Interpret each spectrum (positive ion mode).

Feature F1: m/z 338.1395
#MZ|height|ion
103.0542|21|C8H7+
115.0557|44|C9H7+
116.0569|7|
116.0659|3|
117.0749|5|
121.0633|58|
121.0713|17|
122.0691|10|
130.0662|5|C9H8N+
135.0462|100|C8H7O2+
136.0474|4|
136.0909|4|
141.0676|6|
143.0485|57|
144.0521|5|
152.0585|6|
171.0448|23|C11H7O2+
173.0648|10|
175.0389|9|C10H7O3+
177.8448|6|
185.0511|6|
196.0425|4|
201.0538|41|
201.0668|6|
202.0556|7|
206.0724|4|
206.0894|3|
218.0832|4|C12H12NO3+
228.1021|5|C14H14NO2+
232.0539|4|
238.0890|3|
241.0808|4|
241.0908|3|
269.0718|4|
270.0598|6|
320.1219|3|
ID: Ion formula probably C20H20NO4+. This scan alone may not settle the call. Estimated probability 0.88. It comes off at 7.2 min.

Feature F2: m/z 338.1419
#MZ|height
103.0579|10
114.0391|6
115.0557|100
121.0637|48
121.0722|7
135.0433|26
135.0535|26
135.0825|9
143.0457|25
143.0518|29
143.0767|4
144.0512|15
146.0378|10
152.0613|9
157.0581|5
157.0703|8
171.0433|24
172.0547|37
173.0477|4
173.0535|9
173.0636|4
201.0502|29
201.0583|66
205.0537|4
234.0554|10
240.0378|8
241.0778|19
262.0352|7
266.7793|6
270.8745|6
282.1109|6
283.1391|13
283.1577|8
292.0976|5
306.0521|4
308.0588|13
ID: Ion formula probably C20H20NO4+. This scan alone may not settle the call. It comes off at 7.2 min.

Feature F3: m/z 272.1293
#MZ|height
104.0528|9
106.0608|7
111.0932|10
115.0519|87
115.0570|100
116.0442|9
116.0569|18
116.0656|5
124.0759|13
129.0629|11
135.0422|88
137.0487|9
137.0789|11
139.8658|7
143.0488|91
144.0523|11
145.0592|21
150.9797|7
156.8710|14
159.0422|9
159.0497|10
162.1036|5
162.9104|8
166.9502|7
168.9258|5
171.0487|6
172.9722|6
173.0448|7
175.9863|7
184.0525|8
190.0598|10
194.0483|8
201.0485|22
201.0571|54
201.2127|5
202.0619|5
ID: Composition C16H18NO3+; not identified further. Much of the strong signal is not assigned to this ion. It comes off at 7.6 min.

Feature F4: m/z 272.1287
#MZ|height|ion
102.0880|6|
106.0831|7|
106.0877|5|C4H12NO2+
109.1047|3|
115.0544|100|C9H7+
117.0646|6|
117.0726|3|
128.0713|3|
135.0444|70|C8H7O2+
136.0526|6|
137.0899|2|
143.0462|31|
143.0547|39|
143.0894|3|
144.0551|7|
154.0459|2|
157.0139|3|
159.0452|9|C10H7O2+
159.0520|4|
160.0567|5|
160.9161|3|
166.0179|7|
167.0537|3|
171.0425|24|
171.0532|8|
172.0489|3|
172.0605|9|
173.0528|3|
173.0611|11|C11H9O2+
174.0587|4|
175.0406|2|
189.0748|3|
201.0535|45|
202.0572|4|
256.2665|12|
260.0882|2|
ID: Composition C16H18NO3+; not identified further. This scan alone may not settle the call. Estimated probability 0.97. It comes off at 7.5 min.

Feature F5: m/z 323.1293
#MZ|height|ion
103.0534|37|
106.0733|11|
107.0490|13|C7H7O+
115.0548|11|C9H7+
117.0708|15|C9H9+
128.0618|9|
131.0497|49|C9H7O+
131.0594|9|
133.0631|27|
135.0408|28|
135.0475|27|
136.0523|11|
143.0809|10|
145.0646|26|C10H9O+
147.0378|7|
149.0537|10|
149.0633|21|
150.0579|8|
157.0706|12|
159.0446|82|C10H7O2+
160.0558|28|
161.0613|28|C10H9O2+
165.0692|8|
171.0410|11|
173.0618|30|C11H9O2+
174.0743|10|
175.0716|10|
181.0683|12|
185.0515|15|
185.0604|10|C12H9O2+
187.0789|10|
198.0021|11|
204.0942|9|
308.1051|100|
309.0973|19|
309.1167|11|C19H17O4+
ID: Ion formula probably C20H19O4+. Estimated probability 0.88. It comes off at 7.5 min.

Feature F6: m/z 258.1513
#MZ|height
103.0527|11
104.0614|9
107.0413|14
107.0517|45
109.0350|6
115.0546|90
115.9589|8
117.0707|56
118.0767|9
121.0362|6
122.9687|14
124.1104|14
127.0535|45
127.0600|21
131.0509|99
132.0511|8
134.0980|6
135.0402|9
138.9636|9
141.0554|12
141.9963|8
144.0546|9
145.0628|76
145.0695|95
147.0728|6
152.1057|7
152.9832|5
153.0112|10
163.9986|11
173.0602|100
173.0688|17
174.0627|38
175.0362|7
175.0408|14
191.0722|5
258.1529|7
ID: Ion formula probably C16H20NO2+. Much of the strong signal is not assigned to this ion. It comes off at 7.3 min.

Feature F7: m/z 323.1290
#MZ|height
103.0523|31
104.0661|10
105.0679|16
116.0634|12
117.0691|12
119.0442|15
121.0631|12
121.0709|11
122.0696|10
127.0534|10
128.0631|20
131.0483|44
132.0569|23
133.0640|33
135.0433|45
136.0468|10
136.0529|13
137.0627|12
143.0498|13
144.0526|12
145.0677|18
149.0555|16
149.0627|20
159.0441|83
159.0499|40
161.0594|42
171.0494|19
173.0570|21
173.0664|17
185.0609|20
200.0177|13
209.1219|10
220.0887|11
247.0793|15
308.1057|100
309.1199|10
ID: Ion C20H19O4+, likely [M+H]+ of C20H18O4; structure open. It comes off at 7.5 min.

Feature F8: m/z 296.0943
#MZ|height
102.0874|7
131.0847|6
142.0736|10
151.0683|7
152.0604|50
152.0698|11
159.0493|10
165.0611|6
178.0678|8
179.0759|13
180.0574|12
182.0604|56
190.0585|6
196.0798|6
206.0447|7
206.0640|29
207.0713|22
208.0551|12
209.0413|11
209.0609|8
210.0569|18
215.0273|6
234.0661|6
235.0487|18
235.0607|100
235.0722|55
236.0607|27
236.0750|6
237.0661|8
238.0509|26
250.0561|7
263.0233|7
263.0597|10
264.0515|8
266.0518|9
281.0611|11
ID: Composition C17H14NO4+; not identified further. This scan alone may not settle the call. Much of the strong signal is not assigned to this ion. It comes off at 7.3 min.

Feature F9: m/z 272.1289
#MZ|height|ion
103.0515|6|
106.0636|3|
106.0882|19|C4H12NO2+
115.0552|100|C9H7+
116.0545|5|
116.0634|3|
117.0705|6|C9H9+
122.0253|4|
129.0736|3|
135.0427|51|
135.0539|7|
136.0505|6|
136.0680|3|
137.0534|3|
143.0419|8|
143.0510|49|C10H7O+
144.0561|8|
145.0601|3|
145.0703|4|
159.0435|12|
160.0470|5|
162.9651|3|
163.1480|3|
171.0353|4|
171.0446|32|C11H7O2+
173.0532|10|
173.0608|4|C11H9O2+
174.0738|4|
175.1110|5|
181.0637|4|
193.9712|3|
201.0573|70|C12H9O3+
201.0674|22|
202.0472|6|
202.0605|4|
256.2593|3|
ID: Tentatively Piperyline, O=C(C=CC=Cc1ccc2c(c1)OCO2)N1CCCC1 (C16H17NO3, [M+H]+). Likely class: Benzodioxoles. This scan alone may not settle the call. Estimated probability 0.53. It comes off at 7.5 min.
Possible structures (probability): 0.53 Piperyline, O=C(C=CC=Cc1ccc2c(c1)OCO2)N1CCCC1 as [M+H]+; 0.04 CC(C)(O)CNC(=O)C=CC=Cc1ccc2c(c1)OCO2 as [M+H-H2O]+; 0.43 other

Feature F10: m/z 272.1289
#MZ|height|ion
103.0570|7|
106.0863|18|C4H12NO2+
115.0555|100|C9H7+
116.8802|2|
129.0704|7|C10H9+
135.0440|80|C8H7O2+
136.0500|3|
137.0847|3|
138.9883|3|
143.0533|43|
143.0938|2|
144.0517|2|
147.9921|4|
149.0141|3|
149.0212|3|
152.0712|4|C8H10NO2+
153.0061|4|
159.0427|8|
159.0503|2|
160.0475|10|
171.0240|3|
171.0484|45|
171.0777|5|
172.0425|2|
172.0592|6|
173.0604|12|C11H9O2+
187.1257|5|
193.0689|3|
201.0583|43|
202.0605|2|
226.1060|3|
230.0896|2|
231.0682|3|
247.1136|3|
256.2579|3|
256.2696|6|
ID: Tentatively Piperyline, O=C(C=CC=Cc1ccc2c(c1)OCO2)N1CCCC1 (C16H17NO3, [M+H]+). This scan alone may not settle the call. Estimated probability 0.53. It comes off at 7.5 min.
Possible structures for C16H17NO3 [M+H]+ (probability): 0.53 Piperyline, O=C(C=CC=Cc1ccc2c(c1)OCO2)N1CCCC1; 0.47 other

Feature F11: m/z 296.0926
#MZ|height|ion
147.0083|6|
152.0485|6|
152.0610|8|
152.0691|22|
153.0610|7|
154.0668|7|C11H8N+
158.9224|5|
159.0381|6|
163.0593|6|
178.0657|26|C13H8N+
179.0497|6|C13H7O+
179.0620|11|
182.0540|13|
182.0620|10|C12H8NO+
183.0650|7|
190.0549|11|
190.0713|6|
193.0501|7|C10H9O4+
197.0614|7|C13H9O2+
206.0639|8|
207.0574|6|
207.0725|14|
210.0580|13|C13H8NO2+
227.0547|7|
233.0427|9|
235.0500|15|
235.0633|100|
236.0626|19|
236.0763|20|
238.0533|26|C14H8NO3+
249.0445|5|
262.0607|9|
263.0624|20|
266.0421|11|
280.0636|9|C16H10NO4+
281.0717|7|
ID: Ion C17H14NO4+, likely [M+H]+ of C17H13NO4; structure open. Estimated probability 0.83. It comes off at 7.3 min.

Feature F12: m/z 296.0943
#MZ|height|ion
117.0698|4|C9H9+
129.0742|5|
152.0507|8|C11H6N+
152.0589|15|
152.0723|14|
153.0708|5|C12H9+
159.0180|8|
164.0598|5|
178.0615|4|
178.0695|8|
179.0621|5|
179.0683|16|
179.0795|5|
180.0676|10|C9H10NO3+
182.0568|7|
182.0663|8|
189.0500|4|
190.0669|4|C14H8N+
198.0697|4|
206.0628|6|C14H8NO+
207.0585|5|
207.0709|17|
209.0658|5|
220.0711|5|
227.0610|7|
234.0537|7|
235.0661|100|
236.0397|12|
236.0676|10|
238.0421|12|
238.0524|16|C14H8NO3+
249.0433|5|
263.0625|10|
264.0656|6|C16H10NO3+
266.0542|7|
280.0571|7|
ID: Ion C17H14NO4+, likely [M+H]+ of C17H13NO4; structure open. This scan alone may not settle the call. Estimated probability 0.77. It comes off at 7.3 min.

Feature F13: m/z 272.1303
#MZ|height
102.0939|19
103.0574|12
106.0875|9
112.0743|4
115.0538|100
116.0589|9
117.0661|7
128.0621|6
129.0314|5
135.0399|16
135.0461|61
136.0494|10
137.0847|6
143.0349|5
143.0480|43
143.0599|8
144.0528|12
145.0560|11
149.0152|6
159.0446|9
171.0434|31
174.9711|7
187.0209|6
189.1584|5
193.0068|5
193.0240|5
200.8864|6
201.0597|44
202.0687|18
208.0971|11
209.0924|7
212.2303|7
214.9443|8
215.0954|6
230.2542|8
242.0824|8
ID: Tentatively Piperyline, O=C(C=CC=Cc1ccc2c(c1)OCO2)N1CCCC1 (C16H17NO3, [M+H]+). It comes off at 7.6 min.

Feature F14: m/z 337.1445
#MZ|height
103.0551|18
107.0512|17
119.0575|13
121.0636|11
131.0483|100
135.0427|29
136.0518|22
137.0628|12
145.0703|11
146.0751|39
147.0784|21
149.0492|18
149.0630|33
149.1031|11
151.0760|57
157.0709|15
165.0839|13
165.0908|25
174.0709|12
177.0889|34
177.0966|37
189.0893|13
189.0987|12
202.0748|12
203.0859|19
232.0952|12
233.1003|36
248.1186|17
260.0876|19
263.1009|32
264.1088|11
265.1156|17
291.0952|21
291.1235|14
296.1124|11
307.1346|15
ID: Neutral losses: CH2O to 307.1346. By mass alone: 103.0551 C8H7+. It comes off at 7.5 min.

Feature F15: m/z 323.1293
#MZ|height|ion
103.0563|25|C8H7+
105.0723|26|
107.0483|8|
117.8516|8|
119.0494|11|C8H7O+
128.0656|13|
130.0360|9|
131.0497|31|C9H7O+
131.0607|9|
132.0529|17|
133.0646|18|C9H9O+
133.0696|6|
135.0442|100|C8H7O2+
136.0471|7|
138.0492|8|
143.0496|12|C10H7O+
144.0541|6|
145.0599|8|
148.0564|7|
149.0615|18|C9H9O2+
150.0618|7|
159.0456|51|C10H7O2+
160.0528|9|
161.0603|27|C10H9O2+
171.0409|7|
172.0521|14|
173.0593|17|C11H9O2+
173.0703|10|
186.0721|7|
187.0766|25|C12H11O2+
196.0897|15|
212.0131|6|
247.0845|7|
249.0931|10|C17H13O2+
308.1082|93|
309.1011|6|
ID: Ion C20H19O4+, likely [M+H]+ of C20H18O4; structure open. Estimated probability 0.72. It comes off at 7.5 min.

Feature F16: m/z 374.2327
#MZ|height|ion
105.0698|4|
115.0541|3|
121.0274|6|
129.0695|3|
133.0999|4|
135.0445|100|C8H7O2+
136.0414|5|C7H6NO2+
136.0493|14|
137.1038|2|
143.0889|4|
146.0639|2|
147.0462|7|C9H7O2+
157.0684|3|
158.0699|3|
159.0900|2|
161.0568|2|
162.1021|2|
167.0408|4|
168.0056|5|
168.0971|5|
169.0919|3|
172.0624|4|
173.0537|5|
183.0726|3|
183.0805|5|C13H11O+
184.0868|12|
187.0720|3|
199.0688|4|
199.0836|3|
244.7987|2|
255.1439|5|
256.1388|5|
264.8271|4|
265.1254|3|
300.1469|2|
301.1323|2|
ID: Ion formula probably C22H32NO4+. Estimated probability 0.60. It comes off at 7.6 min.

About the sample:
Sample origin: Piper nigrum
MS platform: Xevo G2 Q-Tof
Material: plant fruit
Method: positive ion mode, C18, Xevo G2 Q-TOF
Extract: methanol
Study: LC-MS/MS data from 337 Medicinal Plants listed in Korean Pharmacopeia
MassIVE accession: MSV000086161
